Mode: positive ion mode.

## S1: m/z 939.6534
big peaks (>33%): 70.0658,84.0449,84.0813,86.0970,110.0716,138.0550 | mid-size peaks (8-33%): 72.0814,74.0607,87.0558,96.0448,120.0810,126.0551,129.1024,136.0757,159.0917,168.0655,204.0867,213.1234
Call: Low-mass fragments fit 159.0917 C10H11N2+, 129.1024 C6H13N2O+, 126.0551 C6H8NO2+, 120.0810 C8H10N+, 110.0716 C5H8N3+, 96.0448 C5H6NO+, 87.0558 C3H7N2O+, 86.0970 C5H12N+, 84.0813 C5H10N+, 84.0449 C4H6NO+, 74.0607 C3H8NO+, 72.0814 C4H10N+, 70.0658 C4H8N+. Possible markers: 120.0810 (phenylalanine immonium), 110.0716 (histidine immonium), 86.0970 (leucine or isoleucine immonium). Retention 23.6 min.

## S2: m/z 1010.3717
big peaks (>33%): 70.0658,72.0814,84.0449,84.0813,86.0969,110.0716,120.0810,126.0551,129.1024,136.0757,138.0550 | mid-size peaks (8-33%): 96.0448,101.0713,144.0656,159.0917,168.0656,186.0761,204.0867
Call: Low-mass fragments fit 159.0917 C10H11N2+, 144.0656 C6H10NO3+, 129.1024 C6H13N2O+, 126.0551 C6H8NO2+, 120.0810 C8H10N+, 110.0716 C5H8N3+, 101.0713 C4H9N2O+, 96.0448 C5H6NO+, 86.0969 C5H12N+, 84.0813 C5H10N+, 84.0449 C4H6NO+, 72.0814 C4H10N+, 70.0658 C4H8N+. Possible markers: 120.0810 (phenylalanine immonium), 110.0716 (histidine immonium), 86.0969 (leucine or isoleucine immonium). Retention 25.2 min.

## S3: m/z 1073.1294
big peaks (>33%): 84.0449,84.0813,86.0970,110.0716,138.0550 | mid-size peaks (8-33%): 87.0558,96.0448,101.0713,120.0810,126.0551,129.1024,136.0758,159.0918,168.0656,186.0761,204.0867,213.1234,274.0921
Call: Low-mass fragments fit 159.0918 C10H11N2+, 129.1024 C6H13N2O+, 126.0551 C6H8NO2+, 120.0810 C8H10N+, 110.0716 C5H8N3+, 101.0713 C4H9N2O+, 96.0448 C5H6NO+, 87.0558 C3H7N2O+, 86.0970 C5H12N+, 84.0813 C5H10N+, 84.0449 C4H6NO+. Possible markers: 159.0918 (tryptophan immonium), 120.0810 (phenylalanine immonium), 110.0716 (histidine immonium). Retention 23.9 min.

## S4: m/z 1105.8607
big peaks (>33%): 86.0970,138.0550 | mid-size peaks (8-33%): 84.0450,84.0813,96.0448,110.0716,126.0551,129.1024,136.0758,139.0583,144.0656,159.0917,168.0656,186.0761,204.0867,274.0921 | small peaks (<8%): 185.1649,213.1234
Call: Low-mass fragments fit 159.0917 C10H11N2+, 144.0656 C6H10NO3+, 136.0758 C8H10NO+, 129.1024 C6H13N2O+, 126.0551 C6H8NO2+, 110.0716 C5H8N3+, 96.0448 C5H6NO+, 86.0970 C5H12N+, 84.0813 C5H10N+, 84.0450 C4H6NO+. Possible markers: 159.0917 (tryptophan immonium), 110.0716 (histidine immonium), 86.0970 (leucine or isoleucine immonium). Retention 22.8 min.

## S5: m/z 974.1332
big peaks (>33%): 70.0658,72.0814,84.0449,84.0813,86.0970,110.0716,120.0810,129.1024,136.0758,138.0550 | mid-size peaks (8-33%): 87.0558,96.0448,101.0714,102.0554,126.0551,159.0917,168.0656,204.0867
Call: Low-mass fragments fit 159.0917 C10H11N2+, 129.1024 C6H13N2O+, 126.0551 C6H8NO2+, 120.0810 C8H10N+, 110.0716 C5H8N3+, 102.0554 C4H8NO2+, 101.0714 C4H9N2O+, 96.0448 C5H6NO+, 87.0558 C3H7N2O+, 86.0970 C5H12N+, 84.0813 C5H10N+, 84.0449 C4H6NO+, 72.0814 C4H10N+, 70.0658 C4H8N+. Possible markers: 159.0917 (tryptophan immonium), 120.0810 (phenylalanine immonium), 110.0716 (histidine immonium). Retention 25.1 min.

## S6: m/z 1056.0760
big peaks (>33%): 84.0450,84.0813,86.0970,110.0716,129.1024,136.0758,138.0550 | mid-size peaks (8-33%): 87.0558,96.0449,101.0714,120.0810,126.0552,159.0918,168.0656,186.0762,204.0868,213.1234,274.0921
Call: Low-mass fragments fit 159.0918 C10H11N2+, 136.0758 C8H10NO+, 129.1024 C6H13N2O+, 126.0552 C6H8NO2+, 120.0810 C8H10N+, 110.0716 C5H8N3+, 101.0714 C4H9N2O+, 96.0449 C5H6NO+, 87.0558 C3H7N2O+, 86.0970 C5H12N+, 84.0813 C5H10N+, 84.0450 C4H6NO+. Possible markers: 159.0918 (tryptophan immonium), 136.0758 (tyrosine immonium), 120.0810 (phenylalanine immonium). Retention 23.5 min.

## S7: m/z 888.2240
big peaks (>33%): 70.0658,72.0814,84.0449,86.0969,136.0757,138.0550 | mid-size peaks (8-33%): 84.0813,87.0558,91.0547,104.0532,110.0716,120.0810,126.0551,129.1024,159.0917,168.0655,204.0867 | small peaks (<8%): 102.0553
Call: Low-mass fragments fit 159.0917 C10H11N2+, 129.1024 C6H13N2O+, 126.0551 C6H8NO2+, 120.0810 C8H10N+, 110.0716 C5H8N3+, 102.0553 C4H8NO2+, 91.0547 C7H7+, 87.0558 C3H7N2O+, 86.0969 C5H12N+, 84.0813 C5H10N+, 84.0449 C4H6NO+, 72.0814 C4H10N+, 70.0658 C4H8N+. Possible markers: 120.0810 (phenylalanine immonium), 110.0716 (histidine immonium), 86.0969 (leucine or isoleucine immonium). Retention 24.5 min.

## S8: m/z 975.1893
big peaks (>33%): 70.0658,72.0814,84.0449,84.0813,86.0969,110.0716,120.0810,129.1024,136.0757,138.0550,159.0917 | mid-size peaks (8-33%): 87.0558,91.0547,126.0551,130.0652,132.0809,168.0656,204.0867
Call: Low-mass fragments fit 159.0917 C10H11N2+, 132.0809 C9H10N+, 130.0652 C9H8N+, 129.1024 C6H13N2O+, 126.0551 C6H8NO2+, 120.0810 C8H10N+, 110.0716 C5H8N3+, 91.0547 C7H7+, 87.0558 C3H7N2O+, 86.0969 C5H12N+, 84.0813 C5H10N+, 84.0449 C4H6NO+, 72.0814 C4H10N+, 70.0658 C4H8N+. Possible markers: 159.0917 (tryptophan immonium), 130.0652 (indole methylene), 120.0810 (phenylalanine immonium). Retention 25.3 min.

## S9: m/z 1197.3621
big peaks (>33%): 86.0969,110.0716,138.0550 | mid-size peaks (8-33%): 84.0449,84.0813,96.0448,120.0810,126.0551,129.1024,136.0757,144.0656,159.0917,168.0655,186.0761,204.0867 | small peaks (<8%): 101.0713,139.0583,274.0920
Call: Low-mass fragments fit 159.0917 C10H11N2+, 144.0656 C6H10NO3+, 129.1024 C6H13N2O+, 126.0551 C6H8NO2+, 120.0810 C8H10N+, 110.0716 C5H8N3+, 101.0713 C4H9N2O+, 96.0448 C5H6NO+, 86.0969 C5H12N+, 84.0813 C5H10N+, 84.0449 C4H6NO+. Possible markers: 120.0810 (phenylalanine immonium), 110.0716 (histidine immonium), 86.0969 (leucine or isoleucine immonium). Retention 25.3 min.

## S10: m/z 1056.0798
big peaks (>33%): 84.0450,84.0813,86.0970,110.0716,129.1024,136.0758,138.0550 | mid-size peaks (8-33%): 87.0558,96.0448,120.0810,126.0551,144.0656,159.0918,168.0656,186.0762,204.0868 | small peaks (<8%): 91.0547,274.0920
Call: Low-mass fragments fit 159.0918 C10H11N2+, 144.0656 C6H10NO3+, 136.0758 C8H10NO+, 129.1024 C6H13N2O+, 126.0551 C6H8NO2+, 120.0810 C8H10N+, 110.0716 C5H8N3+, 96.0448 C5H6NO+, 91.0547 C7H7+, 87.0558 C3H7N2O+, 86.0970 C5H12N+, 84.0813 C5H10N+, 84.0450 C4H6NO+. Possible markers: 136.0758 (tyrosine immonium), 120.0810 (phenylalanine immonium), 110.0716 (histidine immonium). Retention 26.0 min.

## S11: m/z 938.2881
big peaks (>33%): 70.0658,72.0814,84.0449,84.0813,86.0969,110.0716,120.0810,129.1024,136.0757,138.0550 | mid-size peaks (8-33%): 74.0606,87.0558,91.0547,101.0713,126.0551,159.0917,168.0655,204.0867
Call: Low-mass fragments fit 159.0917 C10H11N2+, 129.1024 C6H13N2O+, 126.0551 C6H8NO2+, 120.0810 C8H10N+, 110.0716 C5H8N3+, 101.0713 C4H9N2O+, 91.0547 C7H7+, 87.0558 C3H7N2O+, 86.0969 C5H12N+, 84.0813 C5H10N+, 84.0449 C4H6NO+, 74.0606 C3H8NO+, 72.0814 C4H10N+, 70.0658 C4H8N+. Possible markers: 120.0810 (phenylalanine immonium), 110.0716 (histidine immonium), 86.0969 (leucine or isoleucine immonium). Retention 25.5 min.

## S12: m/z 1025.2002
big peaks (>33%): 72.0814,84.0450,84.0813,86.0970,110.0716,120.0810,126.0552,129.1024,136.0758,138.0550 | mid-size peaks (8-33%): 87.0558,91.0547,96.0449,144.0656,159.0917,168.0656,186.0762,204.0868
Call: Low-mass fragments fit 159.0917 C10H11N2+, 144.0656 C6H10NO3+, 136.0758 C8H10NO+, 129.1024 C6H13N2O+, 126.0552 C6H8NO2+, 120.0810 C8H10N+, 110.0716 C5H8N3+, 96.0449 C5H6NO+, 91.0547 C7H7+, 87.0558 C3H7N2O+, 86.0970 C5H12N+, 84.0813 C5H10N+, 84.0450 C4H6NO+, 72.0814 C4H10N+. Possible markers: 136.0758 (tyrosine immonium), 120.0810 (phenylalanine immonium), 110.0716 (histidine immonium). Retention 25.9 min.

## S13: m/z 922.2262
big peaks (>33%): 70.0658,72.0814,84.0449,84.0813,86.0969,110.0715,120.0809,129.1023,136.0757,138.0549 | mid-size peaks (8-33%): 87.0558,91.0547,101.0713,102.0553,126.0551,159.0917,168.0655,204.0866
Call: Low-mass fragments fit 159.0917 C10H11N2+, 129.1023 C6H13N2O+, 126.0551 C6H8NO2+, 120.0809 C8H10N+, 110.0715 C5H8N3+, 102.0553 C4H8NO2+, 101.0713 C4H9N2O+, 91.0547 C7H7+, 87.0558 C3H7N2O+, 86.0969 C5H12N+, 84.0813 C5H10N+, 84.0449 C4H6NO+, 72.0814 C4H10N+, 70.0658 C4H8N+. Possible markers: 120.0809 (phenylalanine immonium), 110.0715 (histidine immonium), 86.0969 (leucine or isoleucine immonium). Retention 25.4 min.

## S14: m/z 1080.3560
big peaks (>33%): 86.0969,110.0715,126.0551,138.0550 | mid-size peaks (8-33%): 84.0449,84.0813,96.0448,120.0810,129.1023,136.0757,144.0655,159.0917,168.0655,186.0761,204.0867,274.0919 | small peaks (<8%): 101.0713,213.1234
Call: Low-mass fragments fit 159.0917 C10H11N2+, 144.0655 C6H10NO3+, 129.1023 C6H13N2O+, 126.0551 C6H8NO2+, 120.0810 C8H10N+, 110.0715 C5H8N3+, 101.0713 C4H9N2O+, 96.0448 C5H6NO+, 86.0969 C5H12N+, 84.0813 C5H10N+, 84.0449 C4H6NO+. Possible markers: 159.0917 (tryptophan immonium), 120.0810 (phenylalanine immonium), 110.0715 (histidine immonium). Retention 24.1 min.

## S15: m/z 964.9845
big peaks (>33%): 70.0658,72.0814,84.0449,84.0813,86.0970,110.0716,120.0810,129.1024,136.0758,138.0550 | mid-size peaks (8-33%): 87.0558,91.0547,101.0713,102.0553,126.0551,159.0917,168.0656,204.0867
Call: Low-mass fragments fit 159.0917 C10H11N2+, 129.1024 C6H13N2O+, 126.0551 C6H8NO2+, 120.0810 C8H10N+, 110.0716 C5H8N3+, 102.0553 C4H8NO2+, 101.0713 C4H9N2O+, 91.0547 C7H7+, 87.0558 C3H7N2O+, 86.0970 C5H12N+, 84.0813 C5H10N+, 84.0449 C4H6NO+, 72.0814 C4H10N+, 70.0658 C4H8N+. Possible markers: 120.0810 (phenylalanine immonium), 110.0716 (histidine immonium), 86.0970 (leucine or isoleucine immonium). Retention 25.7 min.

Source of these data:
Sample origin: Vipera
Instrument: Q Exactive HF
Preparation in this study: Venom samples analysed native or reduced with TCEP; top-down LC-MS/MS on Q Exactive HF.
Treatment: reduced with TCEP
Material: venom
Dataset: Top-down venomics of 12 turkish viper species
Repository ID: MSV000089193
